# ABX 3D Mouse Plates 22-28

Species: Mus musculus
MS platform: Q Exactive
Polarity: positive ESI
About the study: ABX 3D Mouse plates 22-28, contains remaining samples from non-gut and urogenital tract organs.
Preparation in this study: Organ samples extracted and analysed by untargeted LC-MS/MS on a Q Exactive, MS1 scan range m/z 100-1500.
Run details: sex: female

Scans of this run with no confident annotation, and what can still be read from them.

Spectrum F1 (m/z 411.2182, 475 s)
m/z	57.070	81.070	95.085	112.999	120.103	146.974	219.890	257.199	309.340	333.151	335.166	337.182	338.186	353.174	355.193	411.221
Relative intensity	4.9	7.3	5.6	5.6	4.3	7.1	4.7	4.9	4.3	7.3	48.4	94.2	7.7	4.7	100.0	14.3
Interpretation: Low-mass fragments fit 95.085 C7H11+, 81.070 C6H9+.

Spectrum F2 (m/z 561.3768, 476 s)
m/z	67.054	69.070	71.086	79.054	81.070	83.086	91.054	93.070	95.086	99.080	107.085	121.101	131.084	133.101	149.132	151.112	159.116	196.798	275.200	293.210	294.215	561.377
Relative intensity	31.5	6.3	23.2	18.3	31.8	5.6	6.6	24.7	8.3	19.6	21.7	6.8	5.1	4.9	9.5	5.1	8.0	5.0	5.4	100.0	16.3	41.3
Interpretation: Best ion formula, uncertain: C33H53O7+. Confidence 0.68.
Peaks:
67.054 C5H7+
69.070 C5H9+
71.086 C5H11+
79.054 C6H7+
81.070 C6H9+
83.086 C6H11+
91.054 C7H7+
93.070 C7H9+
95.086 C7H11+
99.080 C6H11O+
107.085 C8H11+
121.101 C9H13+
133.101 C10H13+
149.132 C11H17+
151.112 C10H15O+
159.116 C12H15+
275.200 C18H27O2+
293.210 C18H29O3+
561.377 precursor

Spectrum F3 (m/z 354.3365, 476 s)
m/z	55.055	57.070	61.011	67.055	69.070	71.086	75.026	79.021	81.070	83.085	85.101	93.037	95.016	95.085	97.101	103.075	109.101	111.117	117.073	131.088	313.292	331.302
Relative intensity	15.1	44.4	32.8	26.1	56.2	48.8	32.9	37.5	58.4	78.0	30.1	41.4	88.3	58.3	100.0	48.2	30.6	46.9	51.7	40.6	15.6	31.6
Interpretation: Best ion formula, uncertain: C22H44NO2+. Confidence 0.53.
Peaks:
55.055 C4H7+
57.070 C4H9+
67.055 C5H7+
69.070 C5H9+
71.086 C5H11+
81.070 C6H9+
83.085 C6H11+
85.101 C6H13+
95.085 C7H11+
97.101 C7H13+
103.075 C5H11O2+
109.101 C8H13+
111.117 C8H15+

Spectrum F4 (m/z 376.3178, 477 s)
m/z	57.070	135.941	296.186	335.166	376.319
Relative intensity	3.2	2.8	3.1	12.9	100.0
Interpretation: The ion is C22H43NNaO2+. This ion alone may not settle the call.

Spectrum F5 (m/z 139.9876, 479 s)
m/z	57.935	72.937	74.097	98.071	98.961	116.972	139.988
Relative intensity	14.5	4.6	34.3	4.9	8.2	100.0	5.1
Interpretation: Probably not a sample metabolite as such: nickel adduct ion, NiC4H6N2+. Confidence 0.60.

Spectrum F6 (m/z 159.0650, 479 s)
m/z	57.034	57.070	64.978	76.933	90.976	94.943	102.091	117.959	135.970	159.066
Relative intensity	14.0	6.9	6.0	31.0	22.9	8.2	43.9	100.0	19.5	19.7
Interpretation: Reads as inorganic or metal-containing ion. This scan alone may not settle the call. Confidence 0.78.

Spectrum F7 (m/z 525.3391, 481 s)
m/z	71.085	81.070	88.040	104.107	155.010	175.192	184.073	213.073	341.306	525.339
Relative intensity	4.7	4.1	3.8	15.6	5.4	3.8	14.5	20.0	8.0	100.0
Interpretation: Low-mass fragments fit 104.107 C5H14NO+, 88.040 C3H6NO2+, 81.070 C6H9+, 71.085 C5H11+. Commonly read as 104.107 (choline), though other structures fit.

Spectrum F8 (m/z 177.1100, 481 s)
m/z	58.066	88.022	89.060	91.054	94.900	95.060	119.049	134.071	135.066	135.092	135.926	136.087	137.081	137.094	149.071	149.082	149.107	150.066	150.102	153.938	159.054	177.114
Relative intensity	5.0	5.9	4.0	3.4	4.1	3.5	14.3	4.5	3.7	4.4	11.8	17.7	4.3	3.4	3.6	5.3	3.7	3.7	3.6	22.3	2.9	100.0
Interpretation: Low-mass fragments fit 95.060 C5H7N2+, 58.066 C3H8N+.

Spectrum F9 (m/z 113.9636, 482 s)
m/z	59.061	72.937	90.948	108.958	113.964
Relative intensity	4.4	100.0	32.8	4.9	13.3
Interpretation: Probably not a sample metabolite as such: iron adduct ion, FeC2H4NO+. Confidence 0.97.

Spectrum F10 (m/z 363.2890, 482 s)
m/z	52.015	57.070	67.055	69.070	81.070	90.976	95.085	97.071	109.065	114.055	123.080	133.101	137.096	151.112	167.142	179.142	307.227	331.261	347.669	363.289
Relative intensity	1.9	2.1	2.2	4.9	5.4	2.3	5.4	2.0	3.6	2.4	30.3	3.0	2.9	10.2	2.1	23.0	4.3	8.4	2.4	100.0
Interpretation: Ion C23H39O3+, likely [M+H]+ of C23H38O3; structure open. Confidence 0.87.
Structure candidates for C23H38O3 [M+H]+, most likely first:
methyl 11-(3,4-dimethyl-5-pentylfuran-2-yl)undec-10-enoate, CCCCCc1oc(C=CCCCCCCCCC(=O)OC)c(C)c1C: 55%
none of these: 45%
Peaks:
57.070 C4H9+
67.055 C5H7+
69.070 C5H9+
81.070 C6H9+
95.085 C7H11+
109.065 C7H9O+
123.080 C8H11O+
133.101 C10H13+
137.096 C9H13O+
151.112 C10H15O+
179.142 C12H19O+
307.227 C19H31O3+ loss of C4H8
363.289 precursor

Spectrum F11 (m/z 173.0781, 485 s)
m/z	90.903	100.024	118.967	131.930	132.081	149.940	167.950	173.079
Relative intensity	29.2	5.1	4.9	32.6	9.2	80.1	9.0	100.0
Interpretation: Reads as inorganic or metal-containing ion. Confidence 0.80.

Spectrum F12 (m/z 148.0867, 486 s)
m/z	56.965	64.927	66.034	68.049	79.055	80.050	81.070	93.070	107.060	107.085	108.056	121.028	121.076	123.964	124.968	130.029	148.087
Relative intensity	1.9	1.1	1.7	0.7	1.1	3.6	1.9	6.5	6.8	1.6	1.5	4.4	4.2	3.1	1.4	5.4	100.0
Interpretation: The ion is C8H10N3+. This scan alone may not settle the call. Confidence 0.98.
Peaks:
66.034 C4H4N+ loss of C4H6N2
68.049 C4H6N+ loss of C4H4N2
79.055 C6H7+ loss of C2H3N3
80.050 C5H6N+ loss of C3H4N2
81.070 C6H9+ loss of C2HN3
93.070 C7H9+ loss of CHN3
107.060 C6H7N2+ loss of C2H3N
108.056 C5H6N3+ loss of C3H4
121.076 C7H9N2+ loss of HCN
148.087 precursor

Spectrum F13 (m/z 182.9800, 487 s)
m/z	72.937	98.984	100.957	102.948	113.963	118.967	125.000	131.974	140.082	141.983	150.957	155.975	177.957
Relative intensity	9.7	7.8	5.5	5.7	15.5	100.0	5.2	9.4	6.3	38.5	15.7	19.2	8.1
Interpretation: Reads as inorganic or metal-containing ion. Confidence 0.80.

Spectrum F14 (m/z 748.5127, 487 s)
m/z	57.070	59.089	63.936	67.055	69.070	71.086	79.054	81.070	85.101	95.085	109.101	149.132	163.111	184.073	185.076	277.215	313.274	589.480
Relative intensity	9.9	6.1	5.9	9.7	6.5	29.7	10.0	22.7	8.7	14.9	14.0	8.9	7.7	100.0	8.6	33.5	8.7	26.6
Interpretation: Best ion formula, uncertain: C39H75NO10P+. Confidence 0.59.
Peaks:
57.070 C4H9+
67.055 C5H7+
69.070 C5H9+
71.086 C5H11+
79.054 C6H7+
81.070 C6H9+
85.101 C6H13+
95.085 C7H11+
109.101 C8H13+
149.132 C11H17+
163.111 C11H15O+
184.073 C5H15NO4P+
277.215 C18H29O2+
313.274 C19H37O3+
589.480 C37H65O5+

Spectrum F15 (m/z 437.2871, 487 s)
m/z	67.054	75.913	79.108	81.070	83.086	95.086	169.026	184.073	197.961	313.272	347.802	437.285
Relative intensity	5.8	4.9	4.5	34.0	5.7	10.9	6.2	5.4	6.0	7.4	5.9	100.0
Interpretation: Low-mass fragments fit 95.086 C7H11+, 83.086 C6H11+, 81.070 C6H9+, 67.054 C5H7+.

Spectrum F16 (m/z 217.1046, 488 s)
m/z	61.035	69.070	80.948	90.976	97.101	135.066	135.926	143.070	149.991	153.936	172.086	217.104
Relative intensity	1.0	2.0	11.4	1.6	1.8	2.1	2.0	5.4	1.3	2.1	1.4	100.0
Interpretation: Reads as inorganic or metal-containing ion. This scan alone may not settle the call. Confidence 0.78.

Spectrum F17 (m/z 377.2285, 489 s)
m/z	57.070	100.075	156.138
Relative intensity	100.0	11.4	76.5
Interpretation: Low-mass fragments fit 156.138 C9H18NO+, 100.075 C5H10NO+, 57.070 C4H9+.

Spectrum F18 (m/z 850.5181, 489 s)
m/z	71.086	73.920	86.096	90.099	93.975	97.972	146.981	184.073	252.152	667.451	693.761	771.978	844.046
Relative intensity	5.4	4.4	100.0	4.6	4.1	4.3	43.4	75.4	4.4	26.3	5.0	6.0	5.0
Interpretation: Best ion formula, uncertain: C44H78NNaO11P+. Confidence 0.69.
Structure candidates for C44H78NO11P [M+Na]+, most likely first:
CCCCCC=CCC1C(=CC2OC2CCCC(=O)OC(COC(=O)CCCCCCCCCCCCCCC)COP(=O)([O-])OCC[N+](C)(C)C)C(=O)CC1O: 21%
CCCCCCC=CCCCCCCCC(=O)OCC(COP(=O)([O-])OCC[N+](C)(C)C)OC(=O)CCCC=CCC1C(O)CC(=O)C1C=CC(O)CCCCC: 6%
CCCCCCCCCCCCCCCC(=O)OCC(COP(=O)([O-])OCC[N+](C)(C)C)OC(=O)CCCC=CCC1OC1C=C1C(=O)CC(O)C1CCCCC: 5%
CCCCCCC=CCCCCCCCC(=O)OC(COC(=O)CCCC=CCC1C(O)CC(=O)C1C=CC(O)CCCCC)COP(=O)([O-])OCC[N+](C)(C)C: 4%
none of these: 64%
Peaks:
71.086 C5H11+
86.096 C5H12N+
146.981 C2H5NaO4P+

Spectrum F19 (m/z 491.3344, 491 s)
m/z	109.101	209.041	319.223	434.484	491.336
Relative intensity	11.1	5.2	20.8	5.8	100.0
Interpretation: Best ion formula, uncertain: C27H48NaO6+. This ion alone may not settle the call. Confidence 0.79.
Peaks:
109.101 C8H13+
319.223 C18H32NaO3+
491.336 precursor

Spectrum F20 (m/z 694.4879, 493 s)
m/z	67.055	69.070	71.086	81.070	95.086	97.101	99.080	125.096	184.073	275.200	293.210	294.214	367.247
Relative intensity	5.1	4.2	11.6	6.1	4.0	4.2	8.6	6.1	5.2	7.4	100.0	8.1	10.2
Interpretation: Ion C39H68NO9+, likely [M+NH4]+ of C39H64O9; structure open. Confidence 0.83.
Peaks:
67.055 C5H7+
69.070 C5H9+
71.086 C5H11+
81.070 C6H9+
95.086 C7H11+
97.101 C7H13+
99.080 C6H11O+
125.096 C8H13O+
275.200 C18H27O2+
293.210 C18H29O3+
367.247 C21H35O5+

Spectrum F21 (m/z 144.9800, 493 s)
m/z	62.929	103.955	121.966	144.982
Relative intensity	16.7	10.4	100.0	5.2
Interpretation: Reads as inorganic or metal-containing ion. This scan alone may not settle the call. Confidence 0.78.

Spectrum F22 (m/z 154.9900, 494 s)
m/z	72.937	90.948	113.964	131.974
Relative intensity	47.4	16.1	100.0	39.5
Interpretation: Reads as inorganic or metal-containing ion. Confidence 0.80.
